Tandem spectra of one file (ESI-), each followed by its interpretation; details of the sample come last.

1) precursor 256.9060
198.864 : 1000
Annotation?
Likely inorganic or metal-containing ion. Estimated probability 0.65. RT = 166 s Collision energy 21.5.

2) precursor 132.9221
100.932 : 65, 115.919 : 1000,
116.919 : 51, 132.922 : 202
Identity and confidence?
Likely inorganic or metal-containing ion. A better scan would help confirm this. Estimated probability 0.77. RT = 163 s Collision energy 21.5.

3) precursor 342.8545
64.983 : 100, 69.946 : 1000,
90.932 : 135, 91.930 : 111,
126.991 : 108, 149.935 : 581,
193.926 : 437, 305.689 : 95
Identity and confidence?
Likely inorganic or metal-containing ion. Estimated probability 0.65. RT = 164 s Collision energy 21.5.

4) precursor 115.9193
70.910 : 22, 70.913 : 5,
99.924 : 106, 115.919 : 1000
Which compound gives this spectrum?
Likely inorganic or metal-containing ion. A better scan would help confirm this. Estimated probability 0.78. RT = 162 s Collision energy 21.5.

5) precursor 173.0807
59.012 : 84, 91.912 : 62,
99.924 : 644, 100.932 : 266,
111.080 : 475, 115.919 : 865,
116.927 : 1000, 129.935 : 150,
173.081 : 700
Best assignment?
Likely inorganic or metal-containing ion. Estimated probability 0.80. RT = 166 s Collision energy 21.5.

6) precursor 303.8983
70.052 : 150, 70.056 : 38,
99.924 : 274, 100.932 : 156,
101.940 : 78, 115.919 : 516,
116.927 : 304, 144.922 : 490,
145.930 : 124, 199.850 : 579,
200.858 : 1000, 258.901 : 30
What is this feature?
Likely inorganic or metal-containing ion. Estimated probability 0.80. RT = 167 s Collision energy 21.5.

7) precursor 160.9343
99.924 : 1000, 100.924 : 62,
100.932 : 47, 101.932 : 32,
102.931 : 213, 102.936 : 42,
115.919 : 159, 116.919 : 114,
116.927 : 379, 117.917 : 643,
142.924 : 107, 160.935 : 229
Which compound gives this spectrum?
Likely inorganic or metal-containing ion. Estimated probability 0.80. The spectrum may be mixed. RT = 171 s Collision energy 21.5.

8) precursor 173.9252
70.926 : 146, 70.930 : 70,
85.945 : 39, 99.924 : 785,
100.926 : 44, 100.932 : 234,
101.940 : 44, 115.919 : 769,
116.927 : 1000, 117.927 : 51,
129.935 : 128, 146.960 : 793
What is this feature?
Likely inorganic or metal-containing ion. Estimated probability 0.80. RT = 165 s Collision energy 21.5.

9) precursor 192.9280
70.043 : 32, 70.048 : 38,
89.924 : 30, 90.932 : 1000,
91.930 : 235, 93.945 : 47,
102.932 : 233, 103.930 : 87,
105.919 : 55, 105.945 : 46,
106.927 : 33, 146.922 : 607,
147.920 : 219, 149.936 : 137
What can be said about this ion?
Likely inorganic or metal-containing ion. Estimated probability 0.80. RT = 165 s Collision energy 21.5.

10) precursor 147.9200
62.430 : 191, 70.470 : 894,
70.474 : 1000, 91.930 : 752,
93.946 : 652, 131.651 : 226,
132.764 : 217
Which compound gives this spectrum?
Likely inorganic or metal-containing ion. A better scan would help confirm this. Estimated probability 0.78. RT = 168 s Collision energy 21.5.

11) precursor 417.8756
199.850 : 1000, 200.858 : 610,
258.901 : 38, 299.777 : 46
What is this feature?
Likely inorganic or metal-containing ion. Estimated probability 0.80. RT = 173 s Collision energy 21.5.

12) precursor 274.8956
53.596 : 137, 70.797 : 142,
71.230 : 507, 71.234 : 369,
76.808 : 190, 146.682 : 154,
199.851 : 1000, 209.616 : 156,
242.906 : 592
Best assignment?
Likely inorganic or metal-containing ion. A better scan would help confirm this. Estimated probability 0.78. RT = 164 s Collision energy 21.5.

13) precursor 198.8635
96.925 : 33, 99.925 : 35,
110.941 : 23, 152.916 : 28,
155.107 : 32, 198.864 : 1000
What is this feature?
Likely inorganic or metal-containing ion. Estimated probability 0.80. RT = 164 s Collision energy 21.5.

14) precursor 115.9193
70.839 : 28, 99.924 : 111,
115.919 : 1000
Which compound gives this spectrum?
Likely inorganic or metal-containing ion. A better scan would help confirm this. Estimated probability 0.78. RT = 172 s Collision energy 21.5.

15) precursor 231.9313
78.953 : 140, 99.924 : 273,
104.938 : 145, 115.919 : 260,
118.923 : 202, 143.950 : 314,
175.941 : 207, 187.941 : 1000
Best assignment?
Likely inorganic or metal-containing ion. Estimated probability 0.80. RT = 167 s Collision energy 21.5.

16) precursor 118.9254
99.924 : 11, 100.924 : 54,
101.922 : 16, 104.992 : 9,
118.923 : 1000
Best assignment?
Likely inorganic or metal-containing ion. Estimated probability 0.80. RT = 165 s Collision energy 21.5.

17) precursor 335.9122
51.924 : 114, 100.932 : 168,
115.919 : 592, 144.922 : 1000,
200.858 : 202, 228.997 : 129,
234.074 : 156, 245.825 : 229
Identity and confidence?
Likely inorganic or metal-containing ion. Estimated probability 0.80. RT = 170 s Collision energy 21.5.

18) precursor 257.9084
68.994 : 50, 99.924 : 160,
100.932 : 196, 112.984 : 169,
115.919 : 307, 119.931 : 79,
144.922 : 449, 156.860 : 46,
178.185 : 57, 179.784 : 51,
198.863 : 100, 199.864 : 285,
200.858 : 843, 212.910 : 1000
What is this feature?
Likely inorganic or metal-containing ion. Estimated probability 0.80. RT = 167 s Collision energy 21.5.

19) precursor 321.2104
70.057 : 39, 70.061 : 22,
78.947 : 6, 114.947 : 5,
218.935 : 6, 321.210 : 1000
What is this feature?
Best ion formula, uncertain: C16H33O4S-. A better scan would help confirm this. RT = 166 s Collision energy 21.5.

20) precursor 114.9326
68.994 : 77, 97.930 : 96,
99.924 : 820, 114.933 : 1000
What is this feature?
Likely inorganic or metal-containing ion. A better scan would help confirm this. Estimated probability 0.78. RT = 165 s Collision energy 21.5.

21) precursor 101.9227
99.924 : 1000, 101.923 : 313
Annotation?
Likely inorganic or metal-containing ion. A better scan would help confirm this. Estimated probability 0.78. The spectrum may be mixed. RT = 162 s Collision energy 21.5.

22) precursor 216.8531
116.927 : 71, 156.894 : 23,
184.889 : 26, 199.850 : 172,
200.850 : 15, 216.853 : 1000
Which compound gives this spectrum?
Likely inorganic or metal-containing ion. Estimated probability 0.80. RT = 163 s Collision energy 21.5.

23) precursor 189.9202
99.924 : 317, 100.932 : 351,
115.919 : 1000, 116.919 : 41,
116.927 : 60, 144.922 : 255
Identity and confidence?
Likely inorganic or metal-containing ion. Estimated probability 0.80. RT = 168 s Collision energy 21.5.

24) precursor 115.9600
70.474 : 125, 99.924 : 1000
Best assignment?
Likely inorganic or metal-containing ion. A better scan would help confirm this. Estimated probability 0.78. The spectrum may be mixed. RT = 169 s Collision energy 21.5.

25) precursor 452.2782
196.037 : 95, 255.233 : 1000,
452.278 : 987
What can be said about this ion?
Likely the lipid LPE 16:0 (C21H44NO7P, [M-H]-). Estimated probability 0.78. RT = 168 s Collision energy 21.5.
Peak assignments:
- 196.037 = C5H11NO5P-
- 255.233 = C16H31O2- (loss of C5H12NO5P)
- 452.278 = C21H43NO7P- (precursor)

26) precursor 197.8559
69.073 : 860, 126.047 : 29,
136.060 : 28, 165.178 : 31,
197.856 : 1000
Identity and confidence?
Likely inorganic or metal-containing ion. A better scan would help confirm this. Estimated probability 0.78. RT = 169 s Collision energy 21.5.

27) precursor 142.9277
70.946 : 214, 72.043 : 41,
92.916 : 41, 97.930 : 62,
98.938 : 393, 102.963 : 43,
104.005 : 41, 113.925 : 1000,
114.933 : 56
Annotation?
Likely inorganic or metal-containing ion. A better scan would help confirm this. Estimated probability 0.78. RT = 165 s Collision energy 21.5.

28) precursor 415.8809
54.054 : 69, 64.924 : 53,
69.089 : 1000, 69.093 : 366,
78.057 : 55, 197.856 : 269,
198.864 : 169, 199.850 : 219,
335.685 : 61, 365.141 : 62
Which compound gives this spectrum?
Likely inorganic or metal-containing ion. A better scan would help confirm this. Estimated probability 0.78. RT = 170 s Collision energy 21.5.

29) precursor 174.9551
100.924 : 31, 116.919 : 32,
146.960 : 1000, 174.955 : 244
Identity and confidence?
Likely inorganic or metal-containing ion. Estimated probability 0.80. RT = 161 s Collision energy 21.5.

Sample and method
Organism or sample type: Solanum lycopersicum
MS platform: Thermo Q Exactive Plus Orbitrap
Study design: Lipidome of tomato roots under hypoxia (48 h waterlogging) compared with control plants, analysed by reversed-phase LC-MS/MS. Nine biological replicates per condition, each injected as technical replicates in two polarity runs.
Sample metadata: method: C30 reversed phase, negative mode; material: roots; treatment: control (no waterlogging); extract: isopropanol/chloroform/methanol lipid extraction; strain: Moneymaker
Dataset: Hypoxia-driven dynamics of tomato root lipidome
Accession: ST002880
